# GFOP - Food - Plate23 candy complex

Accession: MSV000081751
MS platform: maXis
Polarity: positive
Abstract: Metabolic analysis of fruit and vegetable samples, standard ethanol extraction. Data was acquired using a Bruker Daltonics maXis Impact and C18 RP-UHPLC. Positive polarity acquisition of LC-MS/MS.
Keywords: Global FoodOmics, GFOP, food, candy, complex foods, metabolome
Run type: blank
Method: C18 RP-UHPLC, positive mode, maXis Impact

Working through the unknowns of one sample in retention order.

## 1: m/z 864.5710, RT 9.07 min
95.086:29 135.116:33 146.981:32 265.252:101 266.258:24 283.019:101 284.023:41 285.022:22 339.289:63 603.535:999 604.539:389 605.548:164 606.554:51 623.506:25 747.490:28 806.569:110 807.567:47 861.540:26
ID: Tentatively the lipid PI 36:2 (C45H83O13P, [M+H]+). What was isolated is the M+1 isotope of that ion.

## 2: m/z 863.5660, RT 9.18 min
135.114:33 265.252:115[C18H33O+] 283.018:452 284.022:68 339.291:55[C21H39O3+] 577.520:49[C37H69O4+] 578.518:51 603.534:999[C39H71O4+] 604.538:472 605.547:188[C39H73O4+] 606.553:35 623.505:32 747.494:32 806.568:87 807.575:56 859.533:48 860.536:87 861.542:42
ID: C45H84O13P+; most likely C45H83O13P as [M+H]+. No structure assigned.

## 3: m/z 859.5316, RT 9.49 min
135.117:32 149.130:24 247.243:29 265.253:100[C18H33O+] 283.018:999 284.021:58 285.022:24 339.289:40[C21H39O3+] 577.519:194 578.523:92 579.522:28 599.507:33 603.535:715 604.539:257 605.546:33 859.529:259[C43H81NaO13P+ precursor]
ID: Ion formula probably C43H81NaO13P+.

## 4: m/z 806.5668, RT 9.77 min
86.095:100 146.980:999 184.073:247 467.255:50 601.521:354[C39H69O4+] 602.521:136 603.532:104 623.505:736[C41H67O4+] 624.505:240 625.520:136 747.497:533[C41H73NaO8P+] 748.502:246 749.487:116 750.519:86 806.567:988[C44H82NNaO8P+ precursor]
ID: Ion formula probably C44H82NNaO8P+. Likely class: Glycerophospholipids.

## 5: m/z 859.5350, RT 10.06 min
95.084:32 151.148:21 247.238:22 265.005:24 265.252:67[C18H33O+] 283.018:988 284.023:57 285.018:27 339.290:51[C21H39O3+] 415.219:22 577.520:173[C37H69O4+] 578.523:97 599.499:52 601.512:29 603.536:999 604.538:258 605.540:38 859.531:257[C43H81NaO13P+ precursor]
ID: Ion formula probably C43H81NaO13P+.

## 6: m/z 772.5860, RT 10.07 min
135.117:43[C10H15+] 170.056:49[C4H13NO4P+] 184.072:999[C5H15NO4P+] 185.076:34 195.001:391 265.250:37 575.502:56[C37H67O4+] 576.506:48[C33H71NO4P+] 601.522:104[C39H69O4+] 602.533:42 603.536:322[C39H71O4+] 604.540:112 605.540:34 769.500:92 770.508:35 772.594:46
ID: Ion formula probably C43H83NO8P+.

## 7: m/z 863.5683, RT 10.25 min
95.085:32 123.116:24 247.241:24 265.253:71[C18H33O+] 266.255:24 283.017:261 284.023:31 339.292:44 577.522:38 578.519:41 603.535:999[C39H71O4+] 604.538:400 605.544:123 606.551:27 860.539:73 861.539:24
ID: C45H84O13P+; most likely C45H83O13P as [M+H]+. No structure assigned. Likely class: Glycerophospholipids.

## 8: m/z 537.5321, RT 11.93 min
281.293:137[C18H37N2+] 282.279:999[C18H36NO+] 283.283:243 284.287:26 299.306:202[C18H39N2O+] 300.310:44 535.334:22 537.534:31[C34H69N2O2+ precursor]
ID: [M+H]+ of C34H68N2O2; a weak lead is N-[2-(hexadecanoylamino)ethyl]hexadecanamide, CCCCCCCCCCCCCCCC(=O)NCCNC(=O)CCCCCCCCCCCCCCC or something close to it. Likely class: Fatty Acyls.
Structure candidates for C34H68N2O2 [M+H]+, most likely first: N-[2-(hexadecanoylamino)ethyl]hexadecanamide, CCCCCCCCCCCCCCCC(=O)NCCNC(=O)CCCCCCCCCCCCCCC 68% | none of these 32%

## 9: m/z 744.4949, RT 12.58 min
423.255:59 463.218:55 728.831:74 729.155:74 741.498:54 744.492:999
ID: Ion formula probably C45H66N3O6+.
